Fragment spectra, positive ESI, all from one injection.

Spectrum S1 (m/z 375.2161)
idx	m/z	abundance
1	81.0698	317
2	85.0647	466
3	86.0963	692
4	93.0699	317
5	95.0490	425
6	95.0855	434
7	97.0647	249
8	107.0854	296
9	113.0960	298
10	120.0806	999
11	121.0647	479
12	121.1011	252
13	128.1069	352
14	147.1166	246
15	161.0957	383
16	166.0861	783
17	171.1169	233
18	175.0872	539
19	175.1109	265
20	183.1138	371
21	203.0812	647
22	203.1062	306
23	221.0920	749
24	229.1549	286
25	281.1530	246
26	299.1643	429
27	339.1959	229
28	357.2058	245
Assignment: Precursor loses H2O to 357.2058, 2 H2O to 339.1959. By mass alone: 171.1169 C13H15+, 147.1166 C11H15+, 128.1069 C7H14NO+, 121.0647 C8H9O+, 120.0806 C8H10N+, 113.0960 C7H13O+, 107.0854 C8H11+, 97.0647 C6H9O+, 95.0855 C7H11+, 95.0490 C6H7O+, 93.0699 C7H9+, 86.0963 C5H12N+, 85.0647 C5H9O+, 81.0698 C6H9+. Often a marker: 120.0806 (phenylalanine immonium), 86.0963 (leucine or isoleucine immonium); isomers are possible. RT = 227 s

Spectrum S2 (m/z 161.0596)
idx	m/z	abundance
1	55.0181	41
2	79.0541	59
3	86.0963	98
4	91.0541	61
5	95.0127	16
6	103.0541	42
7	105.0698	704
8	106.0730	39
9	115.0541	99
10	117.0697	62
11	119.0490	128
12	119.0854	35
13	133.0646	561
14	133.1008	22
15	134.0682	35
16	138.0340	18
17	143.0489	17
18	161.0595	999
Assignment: Precursor loses CO to 133.0646, C2H2O to 119.0490, CH2O2 to 115.0541. By mass alone: 117.0697 C9H9+, 115.0541 C9H7+, 105.0698 C8H9+, 103.0541 C8H7+, 91.0541 C7H7+, 86.0963 C5H12N+, 79.0541 C6H7+, 55.0181 C3H3O+. RT = 224 s

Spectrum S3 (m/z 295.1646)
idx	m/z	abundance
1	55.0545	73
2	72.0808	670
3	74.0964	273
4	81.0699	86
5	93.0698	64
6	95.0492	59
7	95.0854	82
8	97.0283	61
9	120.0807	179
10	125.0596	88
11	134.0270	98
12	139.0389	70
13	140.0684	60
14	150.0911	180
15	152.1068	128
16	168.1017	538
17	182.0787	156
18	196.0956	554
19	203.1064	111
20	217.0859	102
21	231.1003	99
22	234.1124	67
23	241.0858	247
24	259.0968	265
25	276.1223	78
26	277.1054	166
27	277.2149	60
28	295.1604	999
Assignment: By mass alone: 152.1068 C9H14NO+, 150.0911 C9H12NO+, 139.0389 C7H7O3+, 125.0596 C7H9O2+, 120.0807 C8H10N+, 97.0283 C5H5O2+, 95.0854 C7H11+, 95.0492 C6H7O+, 93.0698 C7H9+, 81.0699 C6H9+, 74.0964 C4H12N+, 72.0808 C4H10N+, 55.0545 C4H7+. Often a marker: 120.0807 (phenylalanine immonium); isomers are possible. RT = 221 s

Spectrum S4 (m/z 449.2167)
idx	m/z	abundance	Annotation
1	81.0699	28
2	85.0646	24
3	86.0964	47
4	95.0491	117	C6H7O+
5	99.0440	24
6	109.0647	28
7	113.0596	110	C6H9O2+
8	120.0808	48
9	121.0648	37
10	139.0752	38
11	165.0907	54	C10H13O2+
12	179.0704	34
13	179.1061	24
14	196.0968	27
15	207.1002	40
16	214.1065	32
17	219.0627	49
18	223.0934	32
19	225.1120	999	C12H17O4+
20	226.1154	81
21	249.0734	24
22	256.1169	72
23	316.1539	49
24	371.1597	26
25	385.1744	43
26	389.1723	28
27	407.1805	63
28	431.1805	49
Assignment: Ion formula probably C24H33O8+. Confidence 0.78. RT = 222 s

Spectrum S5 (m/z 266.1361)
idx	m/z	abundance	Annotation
1	81.0697	6
2	83.0490	17	C5H7O+ (loss of C7H14NNaO3)
3	93.0698	6	C7H9+ (loss of C5H12NNaO4)
4	95.0492	6
5	97.0285	8	C5H5O2+ (loss of C7H16NNaO2)
6	105.0698	6
7	113.0597	6
8	119.0856	7	C9H11+ (loss of C3H10NNaO4)
9	120.0807	155	C8H10N+ (loss of C4H11NaO4)
10	139.0389	47	C7H7O3+ (loss of C5H14NNaO)
11	139.0753	17	C8H11O2+ (loss of C4H10NNaO2)
12	152.0680	32	C6H11NNaO2+ (loss of C6H10O2)
13	161.0594	8	C10H9O2+ (loss of C2H12NNaO2)
14	167.0702	13	C9H11O3+ (loss of C3H10NNaO)
15	168.0779	130
16	169.0814	27
17	180.0624	7	C7H11NNaO3+ (loss of C5H10O)
18	181.0862	8	C10H13O3+ (loss of C2H8NNaO)
19	203.1061	19
20	204.1102	7
21	205.0862	7
22	207.1006	13	C12H15O3+ (loss of H6NNaO)
23	223.0963	7
24	225.1118	24	C12H17O4+ (loss of H4NNa)
25	237.1121	6
26	247.0945	6
27	249.1216	6
28	266.1360	999	C12H21NNaO4+ precursor
Assignment: C12H21NNaO4+; most likely C12H21NO4 as [M+Na]+. No structure assigned. Another ion of the same compound would help confirm this. Confidence 0.74. RT = 224 s

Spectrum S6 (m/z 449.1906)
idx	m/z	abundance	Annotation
1	81.0699	28
2	95.0491	54	C6H7O+
3	113.0596	117	C6H9O2+
4	120.0807	55	C8H10N+
5	137.0597	36
6	139.0753	41	C8H11O2+
7	154.0863	36
8	165.0907	46	C10H13O2+
9	166.0857	28
10	178.0860	34
11	179.1064	31
12	192.1018	34
13	196.0968	57	C10H14NO3+
14	207.1005	49	C12H15O3+
15	214.1072	91	C10H16NO4+
16	219.0627	40
17	225.1119	999	C12H17O4+
18	226.1153	66
19	238.1068	36
20	256.1177	196	C12H18NO5+ (loss of C10H11NO3)
21	319.1281	47	C16H19N2O5+ (loss of C6H10O3)
22	345.1443	32
23	371.1595	56	C20H23N2O5+ (loss of C2H6O3)
24	385.1752	86	C21H25N2O5+ (loss of CH2O2 + H2O)
25	389.1714	62	C20H25N2O6+ (loss of C2H4O2)
26	407.1806	147	C20H27N2O7+ (loss of C2H2O)
27	431.1805	93	C22H27N2O7+ (loss of H2O)
28	449.1907	80	C22H29N2O8+ precursor
Assignment: C22H29N2O8+; most likely C22H28N2O8 as [M+H]+. No structure assigned. Confidence 0.78. RT = 220 s

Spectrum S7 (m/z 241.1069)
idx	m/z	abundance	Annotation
1	57.0337	41	C3H5O+ (loss of C9H12O4)
2	67.0542	73	C5H7+ (loss of C7H10O5)
3	69.0699	42	C5H9+ (loss of C7H8O5)
4	79.0541	88	C6H7+ (loss of C6H10O5)
5	81.0698	175	C6H9+ (loss of C6H8O5)
6	85.0283	42	C4H5O2+ (loss of C8H12O3)
7	91.0540	36
8	93.0698	60	C7H9+ (loss of C5H8O5)
9	95.0490	64	C6H7O+ (loss of C6H10O4)
10	97.0647	48	C6H9O+ (loss of C6H8O4)
11	109.0647	726	C7H9O+ (loss of C5H8O4)
12	115.0752	49	C6H11O2+ (loss of C6H6O3)
13	117.0697	39
14	119.0490	45	C8H7O+ (loss of C4H10O4)
15	121.0283	32
16	121.0646	71	C8H9O+ (loss of C4H8O4)
17	125.0597	32
18	135.0802	75	C9H11O+ (loss of C3H6O4)
19	137.0596	999	C8H9O2+ (loss of C4H8O3)
20	138.0632	47
21	139.0388	35
22	145.0646	79	C10H9O+ (loss of C2H8O4)
23	163.0751	140	C10H11O2+ (loss of C2H6O3)
24	180.1015	32
25	181.0858	124	C10H13O3+ (loss of C2H4O2)
26	198.1121	36
27	199.1156	95
28	241.1059	44	C12H17O5+ precursor
Assignment: C12H17O5+; most likely C12H16O5 as [M+H]+. No structure assigned. Confidence 0.75. RT = 225 s

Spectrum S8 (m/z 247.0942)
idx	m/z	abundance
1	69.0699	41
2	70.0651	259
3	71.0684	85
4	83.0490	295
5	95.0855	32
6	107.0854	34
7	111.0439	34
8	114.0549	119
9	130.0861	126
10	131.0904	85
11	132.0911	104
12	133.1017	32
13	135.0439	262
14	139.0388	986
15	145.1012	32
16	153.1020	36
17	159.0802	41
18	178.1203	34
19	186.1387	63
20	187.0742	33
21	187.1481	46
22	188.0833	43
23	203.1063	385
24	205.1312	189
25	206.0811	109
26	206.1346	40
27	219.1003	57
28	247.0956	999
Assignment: By mass alone: 139.0388 C7H7O3+, 130.0861 C6H12NO2+, 114.0549 C5H8NO2+, 83.0490 C5H7O+, 70.0651 C4H8N+. Often a marker: 70.0651 (proline immonium); isomers are possible. RT = 224 s

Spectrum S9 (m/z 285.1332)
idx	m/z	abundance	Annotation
1	100.1120	39
2	101.1153	22
3	111.0439	46	C6H7O2+ (loss of C8H14O4)
4	126.0912	26
5	139.0388	22
6	154.0860	26
7	181.0857	228	C10H13O3+ (loss of C4H8O3)
8	207.1012	23
9	223.0962	999	C12H15O4+ (loss of C2H6O2)
10	224.0999	69
11	285.1337	81	C14H21O6+ precursor
Assignment: C14H21O6+; most likely C14H20O6 as [M+H]+. No structure assigned. Confidence 0.85. RT = 226 s

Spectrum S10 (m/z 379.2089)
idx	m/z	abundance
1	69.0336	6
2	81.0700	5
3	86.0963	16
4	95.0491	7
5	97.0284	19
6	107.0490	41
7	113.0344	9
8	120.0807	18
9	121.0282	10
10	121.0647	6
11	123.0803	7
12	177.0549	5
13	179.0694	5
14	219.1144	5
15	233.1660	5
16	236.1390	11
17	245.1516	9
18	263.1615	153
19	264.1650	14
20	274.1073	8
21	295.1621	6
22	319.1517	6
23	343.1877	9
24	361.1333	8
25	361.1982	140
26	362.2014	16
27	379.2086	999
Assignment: Precursor loses H2O to 361.1982. Tentative formulas, best first: C17H27N6O4+ 0.54. Top candidate: [M+H]+ of C17H26N6O4. Under C17H27N6O4+: peaks explained: 361.1982 C17H25N6O3+, 343.1877 C17H23N6O2+, 263.1615 C12H19N6O+, 245.1516 C12H17N6+, 236.1390 C12H18N3O2+, 123.0803 C8H11O+, 121.0282 C7H5O2+, 120.0807 C8H10N+, 113.0344 C4H5N2O2+, 107.0490 C7H7O+, 97.0284 C5H5O2+, 95.0491 C6H7O+, 86.0963 C5H12N+, 69.0336 C4H5O+. RT = 223 s

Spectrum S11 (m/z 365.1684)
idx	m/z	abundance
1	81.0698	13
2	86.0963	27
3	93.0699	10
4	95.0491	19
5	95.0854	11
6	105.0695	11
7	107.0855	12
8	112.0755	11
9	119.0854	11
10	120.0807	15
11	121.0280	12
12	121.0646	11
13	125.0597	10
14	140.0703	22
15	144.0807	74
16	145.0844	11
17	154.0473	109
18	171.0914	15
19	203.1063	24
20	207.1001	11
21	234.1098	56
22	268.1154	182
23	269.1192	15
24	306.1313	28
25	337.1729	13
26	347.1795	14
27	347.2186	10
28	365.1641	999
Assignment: By mass alone: 171.0914 C11H11N2+, 144.0807 C10H10N+, 140.0703 C7H10NO2+, 125.0597 C7H9O2+, 121.0646 C8H9O+, 120.0807 C8H10N+, 119.0854 C9H11+, 112.0755 C6H10NO+, 107.0855 C8H11+, 105.0695 C8H9+, 95.0854 C7H11+, 95.0491 C6H7O+, 93.0699 C7H9+, 86.0963 C5H12N+, 81.0698 C6H9+. RT = 224 s

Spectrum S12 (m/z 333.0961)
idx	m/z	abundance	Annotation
1	55.0181	132	C3H3O+
2	71.0491	136	C4H7O+
3	99.0076	147	C4H3O3+
4	105.0698	166	C8H9+
5	119.0491	447	C8H7O+
6	131.0491	402	C9H7O+
7	133.0647	314	C9H9O+
8	155.0490	364	C11H7O+ (loss of C6H10O6)
9	157.0647	275	C11H9O+ (loss of C6H8O6)
10	161.0596	999	C10H9O2+ (loss of C7H8O5)
11	162.0672	185	C10H10O2+•
12	165.0545	268	C9H9O3+ (loss of C8H8O4)
13	171.0803	196	C12H11O+ (loss of C5H6O6)
14	173.0596	330	C11H9O2+ (loss of C6H8O5)
15	185.0594	286	C12H9O2+ (loss of C5H8O5)
16	199.0388	471	C12H7O3+ (loss of C5H10O4)
17	201.0541	186	C12H9O3+ (loss of C5H8O4)
18	211.0389	223	C13H7O3+ (loss of C4H10O4)
19	213.0546	349	C13H9O3+ (loss of C4H8O4)
20	229.0496	205	C13H9O4+ (loss of C4H8O3)
21	231.0649	151	C13H11O4+ (loss of C4H6O3)
22	245.0443	427	C13H9O5+ (loss of C4H8O2)
23	269.0807	220	C16H13O4+ (loss of CH2O2 + H2O)
24	273.0756	424	C15H13O5+ (loss of C2H4O2)
25	287.0658	190
26	291.1194	193
27	315.0586	170
28	333.0960	533	C17H17O7+ precursor
Assignment: C17H17O7+; most likely C17H16O7 as [M+H]+. No structure assigned. Confidence 0.82. RT = 221 s

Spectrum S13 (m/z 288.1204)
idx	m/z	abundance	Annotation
1	86.0964	50	C5H12N+
2	113.0596	118	C6H9O2+ (loss of C8H10NNaO2)
3	128.1069	33
4	132.1018	24
5	190.0599	35
6	247.0938	999	C12H16NaO4+ (loss of C2H3N)
7	248.0973	74
8	265.1046	128
9	288.1218	60	C14H19NNaO4+ precursor
Assignment: Ion formula probably C14H19NNaO4+. Another ion of the same compound would help confirm this. Confidence 0.63. RT = 222 s

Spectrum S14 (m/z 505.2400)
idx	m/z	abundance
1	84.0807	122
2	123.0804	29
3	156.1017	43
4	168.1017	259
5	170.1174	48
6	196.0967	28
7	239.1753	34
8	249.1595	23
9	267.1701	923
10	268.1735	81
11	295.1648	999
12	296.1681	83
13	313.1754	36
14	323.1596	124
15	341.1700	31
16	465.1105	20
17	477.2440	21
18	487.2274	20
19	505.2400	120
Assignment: By mass alone: 84.0807 C5H10N+. Tentative formulas, best first: C22H37N2O11+ 0.17. RT = 220 s

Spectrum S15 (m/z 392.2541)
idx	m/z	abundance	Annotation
1	57.0701	75	C4H9+
2	69.0699	34
3	71.0855	111	C5H11+
4	81.0698	26
5	86.0963	999	C5H12N+
6	87.0996	32
7	95.0491	42	C6H7O+
8	97.0283	29
9	120.0807	839	C8H10N+
10	121.0648	41	C8H9O+
11	121.0839	48
12	132.1018	28
13	139.0390	25
14	149.0232	679	C8H5O3+
15	150.0266	84
16	167.0337	92	C8H7O4+
17	179.0704	48	C10H11O3+
18	199.1804	97	C11H23N2O+ (loss of C10H11NO3)
19	203.1064	79	C13H15O2+ (loss of C8H19N3O2)
20	205.0855	36
21	227.1754	48	C12H23N2O2+ (loss of C9H11NO2)
22	233.1646	724	C14H21N2O+ (loss of C7H13NO3)
23	234.1678	65
24	245.1862	41	C12H25N2O3+ (loss of C9H9NO)
25	261.1595	215	C15H21N2O2+ (loss of C6H13NO2)
26	279.1693	43	C15H23N2O3+ (loss of C6H11NO)
27	357.1331	30
28	392.2513	76	C21H34N3O4+ precursor
Assignment: C21H34N3O4+; most likely C21H33N3O4 as [M+H]+. No structure assigned. Likely class: Polypeptides. Confidence 0.99. RT = 221 s.
Candidates for C21H33N3O4 [M+H]+, with the chance of each: Phe-Leu-Ile, CCC(C)C(NC(=O)C(CC(C)C)NC(=O)C(N)Cc1ccccc1)C(=O)O (0.04); Phe-Ile-Leu, CCC(C)C(NC(=O)C(N)Cc1ccccc1)C(=O)NC(CC(C)C)C(=O)O (0.04); Ile-Phe-Ile, CCC(C)C(N)C(=O)NC(Cc1ccccc1)C(=O)NC(C(=O)O)C(C)CC (0.04); Leu-Phe-Leu, CC(C)CC(N)C(=O)NC(Cc1ccccc1)C(=O)NC(CC(C)C)C(=O)O (0.04); not listed (0.84)

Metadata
Sample origin: Alternaria
Instrument: Q Exactive
Preparation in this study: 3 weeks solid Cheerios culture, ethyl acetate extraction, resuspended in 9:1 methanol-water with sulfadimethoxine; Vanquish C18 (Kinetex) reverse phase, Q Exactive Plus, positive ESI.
Extract: ethyl acetate
Time: 3 weeks
Method: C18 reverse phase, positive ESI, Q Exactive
Material: fungal culture extract
Data set: Chemical and Genetic Fungal Diversity
